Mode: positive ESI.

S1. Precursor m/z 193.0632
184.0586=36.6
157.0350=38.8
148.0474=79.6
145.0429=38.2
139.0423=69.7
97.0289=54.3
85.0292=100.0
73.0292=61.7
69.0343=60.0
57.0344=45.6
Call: Fragments with one fitting formula: 97.0289 C5H5O2+. No formula scored well. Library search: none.

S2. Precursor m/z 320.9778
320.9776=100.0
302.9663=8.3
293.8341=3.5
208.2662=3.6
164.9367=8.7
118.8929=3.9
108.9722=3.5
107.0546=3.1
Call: Likely inorganic or metal-containing ion.

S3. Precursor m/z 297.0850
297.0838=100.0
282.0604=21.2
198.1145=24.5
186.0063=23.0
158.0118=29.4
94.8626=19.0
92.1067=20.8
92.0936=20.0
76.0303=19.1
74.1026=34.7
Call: The ion is C11H18KN2O5+. This ion alone may not settle the call.

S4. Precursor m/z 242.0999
242.0999=100.0 [precursor]
224.1394=7.0
224.0892=11.5 [C9H15NNaO4+ (loss of H2O)]
153.0523=8.3 [C6H10NaO3+ (loss of C3H7NO2)]
112.0371=10.4 [C3H7NNaO2+ (loss of C6H10O3)]
84.0561=8.2
78.9934=3.2
72.9075=2.2
Call: Likely pantothenic acid, CC(C)(CO)C(O)C(=O)NCCC(=O)O (C9H17NO5, [M+Na]+).
Structure candidates for C9H17NO5 [M+Na]+, most likely first: 0.80 pantothenic acid, CC(C)(CO)C(O)C(=O)NCCC(=O)O | 0.20 other

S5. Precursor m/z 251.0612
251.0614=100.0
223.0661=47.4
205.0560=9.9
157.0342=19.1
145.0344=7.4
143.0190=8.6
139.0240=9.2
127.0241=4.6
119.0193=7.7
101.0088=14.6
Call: Losses from the precursor: CO to 223.0661, CH2O2 to 205.0560, C5H8O4 to 119.0193. No formula scored well. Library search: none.

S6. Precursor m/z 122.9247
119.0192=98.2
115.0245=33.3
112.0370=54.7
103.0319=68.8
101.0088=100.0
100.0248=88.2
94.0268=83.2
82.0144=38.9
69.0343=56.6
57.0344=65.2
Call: No formula scored well. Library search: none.

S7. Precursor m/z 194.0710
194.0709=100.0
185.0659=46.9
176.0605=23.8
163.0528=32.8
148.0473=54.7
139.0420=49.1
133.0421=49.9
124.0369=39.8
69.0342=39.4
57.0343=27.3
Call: Losses from the precursor: H2O to 176.0605. No formula scored well. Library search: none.

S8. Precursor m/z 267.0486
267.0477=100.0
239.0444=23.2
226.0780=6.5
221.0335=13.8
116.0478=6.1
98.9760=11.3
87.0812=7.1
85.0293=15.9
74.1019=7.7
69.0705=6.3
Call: The ion is C10H12NaO7+. This ion alone may not settle the call.

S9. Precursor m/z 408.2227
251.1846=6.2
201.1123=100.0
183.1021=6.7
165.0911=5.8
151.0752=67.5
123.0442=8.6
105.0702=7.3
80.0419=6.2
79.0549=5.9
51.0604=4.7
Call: Tentative formulas, best first: C18H34NO9+ (75% of fragment height). The first would be C18H30O9 as [M+NH4]+. Under C18H34NO9+: fragment formulas: 201.1123 C10H17O4+, 183.1021 C10H15O3+, 165.0911 C10H13O2+, 151.0752 C9H11O2+, 123.0442 C7H7O2+, 105.0702 C8H9+, 79.0549 C6H7+. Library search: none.

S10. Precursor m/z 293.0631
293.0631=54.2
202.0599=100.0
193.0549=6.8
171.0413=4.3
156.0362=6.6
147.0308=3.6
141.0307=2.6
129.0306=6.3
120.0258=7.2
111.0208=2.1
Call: No formula scored well. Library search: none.

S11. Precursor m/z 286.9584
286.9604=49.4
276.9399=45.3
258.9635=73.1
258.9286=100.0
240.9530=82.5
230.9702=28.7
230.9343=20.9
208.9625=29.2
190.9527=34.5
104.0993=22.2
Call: Likely inorganic or metal-containing ion.

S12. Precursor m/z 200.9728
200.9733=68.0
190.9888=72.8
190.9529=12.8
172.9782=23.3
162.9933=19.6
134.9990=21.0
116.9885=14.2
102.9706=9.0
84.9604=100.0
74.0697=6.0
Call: Probably not a sample metabolite as such: calcium adduct ion, CaC8H3NO3+.

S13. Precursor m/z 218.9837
218.9833=100.0 [precursor]
200.9725=21.5
190.9894=18.4 [C6H4N2NaO2S+ (loss of CO)]
162.0575=13.2
84.9603=37.4
74.0691=20.0
Call: Best ion formula, uncertain: C7H4N2NaO3S+. This spectrum alone may not be enough to confirm it.

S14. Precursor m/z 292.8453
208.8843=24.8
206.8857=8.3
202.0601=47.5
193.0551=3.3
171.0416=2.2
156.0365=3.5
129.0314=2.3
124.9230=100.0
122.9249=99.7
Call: Likely inorganic or metal-containing ion.

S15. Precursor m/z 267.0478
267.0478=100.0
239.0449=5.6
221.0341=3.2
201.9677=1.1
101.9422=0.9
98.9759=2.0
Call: The ion is C10H12NaO7+. This ion alone may not settle the call.

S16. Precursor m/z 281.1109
281.1104=100.0 [precursor]
263.1002=18.7 [C11H16N2NaO4+ (loss of H2O)]
170.0420=8.0 [C5H9NNaO4+ (loss of C6H9NO)]
169.0584=13.3 [C5H10N2NaO3+ (loss of C6H8O2)]
152.0684=35.1 [C6H11NNaO2+ (loss of C5H7NO3)]
152.0319=58.2 [C5H7NNaO3+ (loss of C6H11NO2)]
151.0479=28.8 [C5H8N2NaO2+ (loss of C6H10O3)]
145.0492=7.6 [C6H9O4+ (loss of C5H9N2NaO)]
135.0416=29.3 [C6H8NaO2+ (loss of C5H10N2O3)]
85.0290=13.9 [C4H5O2+ (loss of C7H13N2NaO3)]
Call: Likely formula C11H18N2O5 ([M+Na]+, ion C11H18N2NaO5+). This ion alone may not settle the call.

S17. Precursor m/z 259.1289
259.1292=22.6 [precursor]
196.0963=11.6
150.0915=7.9 [C9H12NO+ (loss of C2H7NO4)]
130.0863=49.9 [C6H12NO2+ (loss of C5H7NO3)]
130.0500=83.8 [C5H8NO3+ (loss of C6H11NO2)]
113.0600=60.6 [C6H9O2+ (loss of C5H10N2O3)]
95.0496=12.9 [C6H7O+ (loss of C5H12N2O4)]
84.0814=30.8 [C5H10N+ (loss of C6H9NO5)]
84.0450=100.0 [C4H6NO+ (loss of C7H13NO4)]
74.0243=33.3 [C2H4NO2+ (loss of C9H15NO3)]
Call: Likely formula C11H18N2O5 ([M+H]+, ion C11H19N2O5+). Likely class: Carboxylic acids and derivatives.
Structure candidates for C11H18N2O5 [M+H]+, most likely first: 0.06 C=C(C)CC(NC(=O)CCC(N)C(=O)O)C(=O)O (in silico) | 0.05 CC=C(C)C(NC(=O)CCC(N)C(=O)O)C(=O)O (in silico) | 0.89 other

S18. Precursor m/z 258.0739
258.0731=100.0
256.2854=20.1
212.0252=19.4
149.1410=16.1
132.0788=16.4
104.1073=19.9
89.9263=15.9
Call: The ion is C9H17KNO5+. This ion alone may not settle the call.

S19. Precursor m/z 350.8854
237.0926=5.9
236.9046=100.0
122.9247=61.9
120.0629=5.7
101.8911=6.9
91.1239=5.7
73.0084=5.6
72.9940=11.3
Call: Likely inorganic or metal-containing ion.

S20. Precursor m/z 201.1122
151.0754=100.0 [C9H11O2+ (loss of CH6O2)]
137.0599=10.6 [C8H9O2+ (loss of C2H8O2)]
133.0647=20.0 [C9H9O+ (loss of CH8O3)]
123.0806=26.4 [C8H11O+ (loss of C2H6O3)]
123.0440=24.6 [C7H7O2+ (loss of C3H10O2)]
109.0653=11.9 [C7H9O+ (loss of C3H8O3)]
105.0703=36.9 [C8H9+ (loss of C2H8O4)]
95.0861=30.5 [C7H11+ (loss of C3H6O4)]
95.0497=13.0 [C6H7O+ (loss of C4H10O3)]
79.0549=35.9 [C6H7+ (loss of C4H10O4)]
Call: Likely formula C10H16O4 ([M+H]+, ion C10H17O4+).
Structure candidates for C10H16O4 [M+H]+, most likely first: 0.13 COC(=O)C1C(CC=O)CC(O)C1C | 0.05 COC(=O)C1CC2CCC1C(O)C2O | 0.04 2-(4-methoxycarbonylcyclohexyl)acetic acid, COC(=O)C1CCC(CC(=O)O)CC1 | 0.03 methyl 5-(5-oxooxolan-2-yl)pentanoate, COC(=O)CCCCC1CCC(=O)O1 | 0.75 other

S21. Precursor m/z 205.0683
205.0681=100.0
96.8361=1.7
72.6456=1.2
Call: The ion is C6H14NaO6+. This ion alone may not settle the call.

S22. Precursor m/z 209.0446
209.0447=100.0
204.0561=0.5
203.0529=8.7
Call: The ion is C10H9O5+. A better scan would help confirm this.

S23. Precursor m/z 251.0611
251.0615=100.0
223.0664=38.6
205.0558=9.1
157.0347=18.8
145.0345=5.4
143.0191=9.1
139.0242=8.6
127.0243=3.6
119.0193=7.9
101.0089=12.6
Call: Losses from the precursor: CO to 223.0664, CH2O2 to 205.0558, C5H8O4 to 119.0193. No formula scored well. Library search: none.

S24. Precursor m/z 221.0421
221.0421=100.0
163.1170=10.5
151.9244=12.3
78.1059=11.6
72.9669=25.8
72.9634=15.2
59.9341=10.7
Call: The ion is C6H14KO6+. This ion alone may not settle the call.

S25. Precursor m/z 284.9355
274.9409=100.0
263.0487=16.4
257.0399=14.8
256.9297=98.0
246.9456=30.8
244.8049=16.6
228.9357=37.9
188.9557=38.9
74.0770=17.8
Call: Likely inorganic or metal-containing ion.

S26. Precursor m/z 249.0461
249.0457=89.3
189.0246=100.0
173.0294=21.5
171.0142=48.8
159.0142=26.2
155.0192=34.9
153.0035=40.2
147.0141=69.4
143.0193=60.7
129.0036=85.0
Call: Losses from the precursor: C2H4O2 to 189.0246. No formula scored well. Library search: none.

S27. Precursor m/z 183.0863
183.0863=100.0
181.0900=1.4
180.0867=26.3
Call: The ion is C6H15O6+. A better scan would help confirm this.

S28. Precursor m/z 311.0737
311.0738=100.0 [precursor]
185.0425=5.6 [C6H10NaO5+ (loss of C6H6O3)]
149.0211=16.7 [C6H6NaO3+ (loss of C6H10O5)]
73.9691=0.9
66.0400=0.7
Call: Tentatively Cc1occc(=O)c1OC1OC(CO)C(O)C(O)C1O or a related isomer (C12H16O8, [M+Na]+).
Structure candidates for C12H16O8 [M+Na]+, most likely first: 0.40 Cc1occc(=O)c1OC1OC(CO)C(O)C(O)C1O | 0.14 Glucosylisomaltol, CC(=O)c1occc1OC1OC(CO)C(O)C(O)C1O | 0.06 4-(beta-d-glucopyranosyloxy)-6-methyl-2h-pyran-2-one, Cc1cc(OC2OC(CO)C(O)C(O)C2O)cc(=O)o1 | 0.40 other

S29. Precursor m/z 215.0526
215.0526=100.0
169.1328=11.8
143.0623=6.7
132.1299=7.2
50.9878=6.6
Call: The ion is C7H12NaO6+. This ion alone may not settle the call.

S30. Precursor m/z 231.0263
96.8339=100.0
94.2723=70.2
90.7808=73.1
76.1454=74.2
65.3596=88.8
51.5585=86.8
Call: Best ion formula, uncertain: C7H12KO6+. This ion alone may not settle the call. Much of the strong signal is not assigned to this ion.

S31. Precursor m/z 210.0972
193.0709=59.2 [C7H13O6+ (loss of NH3)]
157.0496=46.0 [C7H9O4+ (loss of 2 H2O + NH3)]
147.0653=55.1 [C6H11O4+ (loss of CH5NO2)]
139.0392=33.9 [C7H7O3+ (loss of H9NO3)]
129.0548=100.0 [C6H9O3+ (loss of CH7NO3)]
111.0444=59.6 [C6H7O2+ (loss of CH9NO4)]
95.0497=47.8 [C6H7O+ (loss of CH9NO5)]
85.0289=10.6 [C4H5O2+ (loss of C3H11NO4)]
83.0498=18.2 [C5H7O+ (loss of C2H9NO5)]
69.0343=33.9 [C4H5O+ (loss of C3H11NO5)]
Call: Tentatively Quinic acid, O=C(O)C1(O)CC(O)C(O)C(O)C1 or a related isomer (C7H12O6, [M+NH4]+).
Structure candidates for C7H12O6 [M+NH4]+, most likely first: 0.36 Quinic acid, O=C(O)C1(O)CC(O)C(O)C(O)C1 | 0.04 1,2,3,4-tetrahydroxycyclohexane-1-carboxylic acid, O=C(O)C1(O)CCC(O)C(O)C1O | 0.60 other

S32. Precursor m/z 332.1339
332.1344=100.0 [precursor]
314.1236=44.8 [C14H20NO7+ (loss of H2O)]
170.0811=11.3 [C8H12NO3+ (loss of C6H10O5)]
152.0708=72.8 [C8H10NO2+ (loss of C6H12O6)]
136.0757=14.7 [C8H10NO+ (loss of C6H12O7)]
134.0608=5.2 [C8H8NO+ (loss of C6H14O7)]
124.0760=4.2 [C7H10NO+]
108.0812=94.1 [C7H10N+]
106.0660=4.4 [C7H8N+]
85.0290=4.3 [C4H5O2+]
Call: Tentatively Pyridoxine + O-Hex, Cc1ncc(COC2OC(CO)C(O)C(O)C2O)c(CO)c1O or a related isomer (C14H21NO8, [M+H]+).
Structure candidates for C14H21NO8 [M+H]+, most likely first: 0.24 Pyridoxine + O-Hex, Cc1ncc(COC2OC(CO)C(O)C(O)C2O)c(CO)c1O | 0.06 Cc1ncc(COCC2OC(O)C(O)C(O)C2O)c(CO)c1O | 0.04 Cc1ncc(COC2(CO)OC(CO)C(O)C2O)c(CO)c1O | 0.66 other

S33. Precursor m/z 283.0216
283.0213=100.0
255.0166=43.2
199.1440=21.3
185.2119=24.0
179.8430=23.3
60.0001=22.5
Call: The ion is C10H12KO7+. This ion alone may not settle the call.

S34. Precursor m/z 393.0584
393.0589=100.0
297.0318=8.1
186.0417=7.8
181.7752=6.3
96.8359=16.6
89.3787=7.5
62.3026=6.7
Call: The ion is C16H18KO9+. This ion alone may not settle the call.
